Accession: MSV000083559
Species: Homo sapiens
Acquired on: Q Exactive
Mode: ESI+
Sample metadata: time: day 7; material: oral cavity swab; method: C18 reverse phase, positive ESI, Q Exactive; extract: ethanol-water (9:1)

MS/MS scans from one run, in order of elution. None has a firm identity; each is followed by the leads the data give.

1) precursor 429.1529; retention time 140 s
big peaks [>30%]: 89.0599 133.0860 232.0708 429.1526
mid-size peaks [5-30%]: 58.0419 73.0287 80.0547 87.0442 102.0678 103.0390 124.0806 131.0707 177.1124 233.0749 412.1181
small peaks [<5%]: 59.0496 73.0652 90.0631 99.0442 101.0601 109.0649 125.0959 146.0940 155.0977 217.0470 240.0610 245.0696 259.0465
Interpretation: Ion C21H26NaO8+, likely [M+Na]+ of C21H26O8; structure open.
Peak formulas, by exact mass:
73.0287 = C3H5O2+
73.0652 = C4H9O+
87.0442 = C4H7O2+
89.0599 = C4H9O2+
99.0442 = C5H7O2+
101.0601 = C5H9O2+
103.0390 = C4H7O3+
131.0707 = C6H11O3+
133.0860 = C6H13O3+
177.1124 = C8H17O4+
217.0470 = C10H10NaO4+
232.0708 = C11H13NaO4+•
429.1526 = precursor
Chance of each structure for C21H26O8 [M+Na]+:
COc1cc(C(O)C(CO)Oc2c(OC)cc(C=CCO)cc2OC)ccc1O, p=0.47
something else, p=0.53

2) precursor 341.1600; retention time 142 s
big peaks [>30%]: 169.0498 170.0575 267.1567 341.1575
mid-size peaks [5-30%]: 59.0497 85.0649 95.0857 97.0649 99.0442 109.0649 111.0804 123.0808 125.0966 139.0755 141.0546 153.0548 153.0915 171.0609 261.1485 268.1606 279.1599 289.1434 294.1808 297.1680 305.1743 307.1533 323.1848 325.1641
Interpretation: Low-mass fragments fit 125.0966 C8H13O+, 123.0808 C8H11O+, 95.0857 C7H11+, 59.0497 C3H7O+. Formula: undetermined. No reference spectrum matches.

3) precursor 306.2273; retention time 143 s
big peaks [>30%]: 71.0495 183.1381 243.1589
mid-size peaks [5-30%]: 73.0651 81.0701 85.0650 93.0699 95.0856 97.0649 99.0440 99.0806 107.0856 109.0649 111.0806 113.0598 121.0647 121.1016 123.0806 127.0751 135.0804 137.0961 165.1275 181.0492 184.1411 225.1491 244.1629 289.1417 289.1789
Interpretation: Tentative composition C15H32NO5+. This ion alone may not settle the call.
Peak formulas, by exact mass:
71.0495 = C4H7O+
73.0651 = C4H9O+
81.0701 = C6H9+
85.0650 = C5H9O+
93.0699 = C7H9+
95.0856 = C7H11+
97.0649 = C6H9O+
99.0440 = C5H7O2+
99.0806 = C6H11O+
107.0856 = C8H11+
109.0649 = C7H9O+
111.0806 = C7H11O+
113.0598 = C6H9O2+
121.0647 = C8H9O+
121.1016 = C9H13+
123.0806 = C8H11O+
127.0751 = C7H11O2+
135.0804 = C9H11O+
137.0961 = C9H13O+
165.1275 = C11H17O+
225.1491 = C13H21O3+ (C2H11NO2 lost)
243.1589 = C13H23O4+ (C2H9NO lost)

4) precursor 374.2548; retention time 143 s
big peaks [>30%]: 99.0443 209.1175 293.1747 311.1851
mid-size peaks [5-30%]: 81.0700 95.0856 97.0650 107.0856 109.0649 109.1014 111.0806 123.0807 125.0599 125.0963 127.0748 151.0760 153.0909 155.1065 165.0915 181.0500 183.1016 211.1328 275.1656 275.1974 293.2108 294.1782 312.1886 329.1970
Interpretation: Ion C19H36NO6+, likely [M+NH4]+ of C19H32O6; structure open.
Peak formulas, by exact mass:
81.0700 = C6H9+
95.0856 = C7H11+
97.0650 = C6H9O+
99.0443 = C5H7O2+
107.0856 = C8H11+
109.0649 = C7H9O+
109.1014 = C8H13+
111.0806 = C7H11O+
123.0807 = C8H11O+
125.0599 = C7H9O2+
125.0963 = C8H13O+
127.0748 = C7H11O2+
151.0760 = C9H11O2+
153.0909 = C9H13O2+
155.1065 = C9H15O2+
165.0915 = C10H13O2+
181.0500 = C9H9O4+
183.1016 = C10H15O3+
211.1328 = C12H19O3+
275.1656 = C17H23O3+ (C2H13NO3 lost)
293.1747 = C17H25O4+ (C2H11NO2 lost)
293.2108 = C18H29O3+ (CH7NO3 lost)
311.1851 = C17H27O5+ (C2H9NO lost)
329.1970 = C17H29O6+ (C2H7N lost)

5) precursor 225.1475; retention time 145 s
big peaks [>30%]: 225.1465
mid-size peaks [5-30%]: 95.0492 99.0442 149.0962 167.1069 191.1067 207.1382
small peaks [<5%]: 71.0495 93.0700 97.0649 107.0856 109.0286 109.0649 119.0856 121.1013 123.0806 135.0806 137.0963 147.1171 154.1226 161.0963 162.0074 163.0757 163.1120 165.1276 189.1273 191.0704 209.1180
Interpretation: Mass differences fit H2O to 207.1382, 2 H2O to 189.1273, C2H4O2 to 165.1276. Low-mass fragments fit 147.1171 C11H15+, 121.1013 C9H13+, 119.0856 C9H11+, 107.0856 C8H11+, 93.0700 C7H9+, 71.0495 C4H7O+. Formula: undetermined. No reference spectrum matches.

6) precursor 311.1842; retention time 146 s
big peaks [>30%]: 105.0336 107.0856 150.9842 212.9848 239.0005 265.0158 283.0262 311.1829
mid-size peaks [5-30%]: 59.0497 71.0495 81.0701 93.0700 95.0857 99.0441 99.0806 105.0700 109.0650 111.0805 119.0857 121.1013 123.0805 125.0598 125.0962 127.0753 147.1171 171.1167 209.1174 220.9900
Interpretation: Ion C17H27O5+, likely [M+H]+ of C17H26O5; structure open. This scan alone may not settle the call.
Peak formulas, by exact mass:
59.0497 = C3H7O+
71.0495 = C4H7O+
81.0701 = C6H9+
93.0700 = C7H9+
95.0857 = C7H11+
99.0441 = C5H7O2+
99.0806 = C6H11O+
105.0336 = C7H5O+
105.0700 = C8H9+
107.0856 = C8H11+
109.0650 = C7H9O+
111.0805 = C7H11O+
119.0857 = C9H11+
121.1013 = C9H13+
123.0805 = C8H11O+
125.0598 = C7H9O2+
125.0962 = C8H13O+
127.0753 = C7H11O2+
147.1171 = C11H15+
171.1167 = C13H15+
209.1174 = C12H17O3+
311.1829 = precursor

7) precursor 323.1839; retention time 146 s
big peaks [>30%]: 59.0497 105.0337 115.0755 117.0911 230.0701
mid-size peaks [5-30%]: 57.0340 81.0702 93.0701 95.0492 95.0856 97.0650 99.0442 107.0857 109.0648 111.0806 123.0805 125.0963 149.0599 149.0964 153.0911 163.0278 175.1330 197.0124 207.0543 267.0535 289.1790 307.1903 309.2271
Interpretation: Ion formula C18H27O5+; adduct and structure open. This scan alone may not settle the call.
Peak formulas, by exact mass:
57.0340 = C3H5O+
59.0497 = C3H7O+
81.0702 = C6H9+
93.0701 = C7H9+
95.0492 = C6H7O+
95.0856 = C7H11+
97.0650 = C6H9O+
99.0442 = C5H7O2+
105.0337 = C7H5O+
107.0857 = C8H11+
109.0648 = C7H9O+
111.0806 = C7H11O+
115.0755 = C6H11O2+
117.0911 = C6H13O2+
123.0805 = C8H11O+
125.0963 = C8H13O+
149.0599 = C9H9O2+
149.0964 = C10H13O+
153.0911 = C9H13O2+
175.1330 = C9H19O3+

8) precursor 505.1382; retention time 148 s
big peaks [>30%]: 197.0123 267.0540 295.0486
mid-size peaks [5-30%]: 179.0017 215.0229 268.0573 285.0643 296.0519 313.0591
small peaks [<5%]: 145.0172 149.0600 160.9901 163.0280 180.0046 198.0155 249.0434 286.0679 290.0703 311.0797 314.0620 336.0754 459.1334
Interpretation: Candidate ion formulas, none certain: C22H25N4O8S+, score 0.09. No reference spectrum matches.

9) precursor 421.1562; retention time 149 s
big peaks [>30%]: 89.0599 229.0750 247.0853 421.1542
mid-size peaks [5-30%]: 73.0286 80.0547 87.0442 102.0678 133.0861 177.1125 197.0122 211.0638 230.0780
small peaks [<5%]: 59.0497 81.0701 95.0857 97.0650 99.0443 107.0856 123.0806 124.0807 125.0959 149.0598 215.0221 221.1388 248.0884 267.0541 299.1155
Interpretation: Low-mass fragments fit 89.0599 C4H9O2+, 87.0442 C4H7O2+, 73.0286 C3H5O2+. Often a marker: 89.0599 (polyethylene glycol unit); isomers are possible. Formula: undetermined. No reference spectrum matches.

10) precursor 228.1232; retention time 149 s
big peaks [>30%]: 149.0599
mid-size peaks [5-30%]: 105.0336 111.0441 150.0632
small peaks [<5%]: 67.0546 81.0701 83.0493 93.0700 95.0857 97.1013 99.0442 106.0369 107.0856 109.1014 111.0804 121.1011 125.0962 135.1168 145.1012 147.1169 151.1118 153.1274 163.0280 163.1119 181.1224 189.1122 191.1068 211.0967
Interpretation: Likely 2-(2-Hydroxyethoxy)ethyl benzoate, O=C(OCCOCCO)c1ccccc1 (C11H14O4, [M+NH4]+). Class: Benzene and substituted derivatives.
Peak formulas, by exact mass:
105.0336 = C7H5O+ benzoyl
111.0441 = C6H7O2+
149.0599 = C9H9O2+ (*CCOC(=O)c1ccccc1)
Chance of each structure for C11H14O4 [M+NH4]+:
2-(2-Hydroxyethoxy)ethyl benzoate, O=C(OCCOCCO)c1ccccc1, p=0.80
something else, p=0.20

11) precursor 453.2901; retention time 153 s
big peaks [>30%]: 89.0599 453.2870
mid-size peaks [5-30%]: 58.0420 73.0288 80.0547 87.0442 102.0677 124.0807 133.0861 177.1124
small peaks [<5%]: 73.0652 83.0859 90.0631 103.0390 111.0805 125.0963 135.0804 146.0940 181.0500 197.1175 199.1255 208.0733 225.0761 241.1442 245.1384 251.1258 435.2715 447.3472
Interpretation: Low-mass fragments fit 103.0390 C4H7O3+, 89.0599 C4H9O2+, 87.0442 C4H7O2+, 73.0652 C4H9O+, 73.0288 C3H5O2+. Often a marker: 89.0599 (polyethylene glycol unit); isomers are possible. Formula: undetermined. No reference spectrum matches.

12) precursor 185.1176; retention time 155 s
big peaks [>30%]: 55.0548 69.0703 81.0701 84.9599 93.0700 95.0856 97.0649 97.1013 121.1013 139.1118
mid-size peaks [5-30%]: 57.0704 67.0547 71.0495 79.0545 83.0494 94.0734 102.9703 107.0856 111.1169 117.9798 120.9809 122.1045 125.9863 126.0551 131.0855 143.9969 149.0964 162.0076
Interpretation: Ion C10H17O3+, likely [M+H]+ of C10H16O3; structure open.
Peak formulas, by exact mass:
55.0548 = C4H7+
57.0704 = C4H9+
67.0547 = C5H7+
69.0703 = C5H9+
71.0495 = C4H7O+
79.0545 = C6H7+
81.0701 = C6H9+
83.0494 = C5H7O+
93.0700 = C7H9+ (C3H8O3 lost)
95.0856 = C7H11+ (C3H6O3 lost)
97.0649 = C6H9O+ (C4H8O2 lost)
97.1013 = C7H13+ (C3H4O3 lost)
107.0856 = C8H11+ (C2H6O3 lost)
111.1169 = C8H15+ (C2H2O3 lost)
121.1013 = C9H13+ (CH2O2 + H2O lost)
131.0855 = C10H11+ (3 H2O lost)
139.1118 = C9H15O+ (CH2O2 lost)
149.0964 = C10H13O+ (2 H2O lost)
Chance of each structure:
Sebacic acid, O=C(O)CCCCCCCCC(=O)O as [M+H-H2O]+, p=0.07
oxacycloundecane-2,3-dione, O=C1CCCCCCCCOC1=O as [M+H]+, p=0.07
9-methyloxecane-2,8-dione, CC1COC(=O)CCCCCC1=O as [M+H]+, p=0.05
oxacycloundecane-2,11-dione, O=C1CCCCCCCCC(=O)O1 as [M+H]+, p=0.04
3-pentyloxane-2,6-dione, CCCCCC1CCC(=O)OC1=O as [M+H]+, p=0.03
something else, p=0.74

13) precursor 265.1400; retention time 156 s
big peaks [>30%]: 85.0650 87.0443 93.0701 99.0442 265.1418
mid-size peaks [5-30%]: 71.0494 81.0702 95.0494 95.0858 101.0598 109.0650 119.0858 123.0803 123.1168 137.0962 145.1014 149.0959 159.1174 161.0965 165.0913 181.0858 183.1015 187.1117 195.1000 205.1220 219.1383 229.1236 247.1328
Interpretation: Low-mass fragments fit 123.1168 C9H15+, 95.0858 C7H11+, 93.0701 C7H9+, 87.0443 C4H7O2+, 85.0650 C5H9O+, 81.0702 C6H9+, 71.0494 C4H7O+. Candidate ion formulas, none certain: C10H21N2O6+, score 0.31. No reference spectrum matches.

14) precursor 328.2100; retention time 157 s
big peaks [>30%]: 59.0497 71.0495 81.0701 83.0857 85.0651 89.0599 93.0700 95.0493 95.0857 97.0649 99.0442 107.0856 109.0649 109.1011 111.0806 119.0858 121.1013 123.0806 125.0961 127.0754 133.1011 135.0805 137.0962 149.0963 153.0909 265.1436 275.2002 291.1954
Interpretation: Tentative composition C17H30NO5+. This scan alone may not settle the call.
Peak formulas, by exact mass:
59.0497 = C3H7O+
71.0495 = C4H7O+
81.0701 = C6H9+
83.0857 = C6H11+
85.0651 = C5H9O+
93.0700 = C7H9+
95.0493 = C6H7O+
95.0857 = C7H11+
97.0649 = C6H9O+
99.0442 = C5H7O2+
107.0856 = C8H11+
109.0649 = C7H9O+
109.1011 = C8H13+
111.0806 = C7H11O+
119.0858 = C9H11+
121.1013 = C9H13+
123.0806 = C8H11O+
125.0961 = C8H13O+
127.0754 = C7H11O2+
133.1011 = C10H13+
135.0805 = C9H11O+
137.0962 = C9H13O+
149.0963 = C10H13O+
153.0909 = C9H13O2+
265.1436 = C15H21O4+ (C2H9NO lost)

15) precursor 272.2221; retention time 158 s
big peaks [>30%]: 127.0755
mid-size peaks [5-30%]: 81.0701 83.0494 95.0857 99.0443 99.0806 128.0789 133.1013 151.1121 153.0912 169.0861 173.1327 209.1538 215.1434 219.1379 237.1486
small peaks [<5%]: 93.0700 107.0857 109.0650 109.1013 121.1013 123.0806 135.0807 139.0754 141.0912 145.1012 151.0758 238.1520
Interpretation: Ion C15H30NO3+, likely [M+NH4]+ of C15H26O3; structure open.
Peak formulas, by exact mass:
81.0701 = C6H9+
83.0494 = C5H7O+
93.0700 = C7H9+
95.0857 = C7H11+
99.0443 = C5H7O2+
99.0806 = C6H11O+
107.0857 = C8H11+
109.1013 = C8H13+
121.1013 = C9H13+
123.0806 = C8H11O+
127.0755 = C7H11O2+
133.1013 = C10H13+
145.1012 = C11H13+
173.1327 = C13H17+ (C2H13NO3 lost)
209.1538 = C13H21O2+ (C2H9NO lost)

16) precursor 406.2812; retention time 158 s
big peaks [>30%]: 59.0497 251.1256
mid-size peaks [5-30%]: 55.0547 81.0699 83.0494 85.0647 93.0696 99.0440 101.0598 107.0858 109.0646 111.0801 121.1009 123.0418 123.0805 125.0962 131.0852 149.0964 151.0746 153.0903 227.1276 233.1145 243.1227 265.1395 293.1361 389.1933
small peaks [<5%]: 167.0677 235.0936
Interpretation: Tentative composition C20H40NO7+. This scan alone may not settle the call.

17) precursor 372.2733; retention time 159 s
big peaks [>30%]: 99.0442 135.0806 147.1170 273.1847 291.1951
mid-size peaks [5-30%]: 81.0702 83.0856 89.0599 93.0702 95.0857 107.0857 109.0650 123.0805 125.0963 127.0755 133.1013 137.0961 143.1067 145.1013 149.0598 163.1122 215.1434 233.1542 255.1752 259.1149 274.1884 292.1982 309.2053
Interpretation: Ion C20H38NO5+, likely [M+NH4]+ of C20H34O5; structure open. This scan alone may not settle the call.
Peak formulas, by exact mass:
81.0702 = C6H9+
83.0856 = C6H11+
93.0702 = C7H9+
95.0857 = C7H11+
99.0442 = C5H7O2+
107.0857 = C8H11+
109.0650 = C7H9O+
123.0805 = C8H11O+
125.0963 = C8H13O+
127.0755 = C7H11O2+
133.1013 = C10H13+
135.0806 = C9H11O+
137.0961 = C9H13O+
143.1067 = C8H15O2+
145.1013 = C11H13+
147.1170 = C11H15+
149.0598 = C9H9O2+
163.1122 = C11H15O+
255.1752 = C18H23O+
273.1847 = C18H25O2+ (C2H13NO3 lost)
291.1951 = C18H27O3+ (C2H11NO2 lost)
309.2053 = C18H29O4+ (C2H9NO lost)

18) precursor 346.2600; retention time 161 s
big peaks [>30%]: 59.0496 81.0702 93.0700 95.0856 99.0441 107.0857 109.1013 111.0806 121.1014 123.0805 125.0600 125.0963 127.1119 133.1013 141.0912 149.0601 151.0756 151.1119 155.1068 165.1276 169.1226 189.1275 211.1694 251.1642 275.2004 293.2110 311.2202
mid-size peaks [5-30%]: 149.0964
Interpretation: Ion C18H36NO5+, likely [M+NH4]+ of C18H32O5; structure open.
Peak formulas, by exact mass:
59.0496 = C3H7O+
81.0702 = C6H9+
93.0700 = C7H9+
95.0856 = C7H11+
99.0441 = C5H7O2+
107.0857 = C8H11+
109.1013 = C8H13+
111.0806 = C7H11O+
121.1014 = C9H13+
123.0805 = C8H11O+
125.0600 = C7H9O2+
125.0963 = C8H13O+
127.1119 = C8H15O+
133.1013 = C10H13+
141.0912 = C8H13O2+
149.0601 = C9H9O2+
149.0964 = C10H13O+
151.0756 = C9H11O2+
151.1119 = C10H15O+
155.1068 = C9H15O2+
165.1276 = C11H17O+
169.1226 = C10H17O2+
189.1275 = C13H17O+
211.1694 = C13H23O2+
251.1642 = C15H23O3+ (C3H13NO2 lost)
275.2004 = C18H27O2+ (H9NO3 lost)
293.2110 = C18H29O3+ (2 H2O + NH3 lost)
311.2202 = C18H31O4+ (H2O + NH3 lost)

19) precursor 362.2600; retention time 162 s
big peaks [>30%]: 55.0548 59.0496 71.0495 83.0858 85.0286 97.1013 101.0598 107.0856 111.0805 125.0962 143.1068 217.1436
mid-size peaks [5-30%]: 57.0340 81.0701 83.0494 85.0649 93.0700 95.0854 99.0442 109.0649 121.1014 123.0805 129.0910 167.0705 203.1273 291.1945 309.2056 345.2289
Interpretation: Low-mass fragments fit 121.1014 C9H13+, 107.0856 C8H11+, 97.1013 C7H13+, 95.0854 C7H11+, 93.0700 C7H9+, 85.0286 C4H5O2+, 83.0858 C6H11+, 83.0494 C5H7O+, 81.0701 C6H9+, 71.0495 C4H7O+, 59.0496 C3H7O+, 57.0340 C3H5O+, 55.0548 C4H7+. Formula: undetermined. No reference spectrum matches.
